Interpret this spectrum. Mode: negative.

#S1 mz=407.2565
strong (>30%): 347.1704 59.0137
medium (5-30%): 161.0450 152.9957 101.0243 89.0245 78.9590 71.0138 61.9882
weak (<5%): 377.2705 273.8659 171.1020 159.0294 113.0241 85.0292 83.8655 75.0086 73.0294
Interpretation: By mass alone: 101.0243 C4H5O3-, 89.0245 C3H5O3-, 71.0138 C3H3O2-, 59.0137 C2H3O2-. CE 27.5.

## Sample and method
Source given for the study: Osmanthus fragrans
Instrument: Q Exactive
Dataset: Reference metabolome of Osmanthus fragrans, several tissues, redundant spectra removed
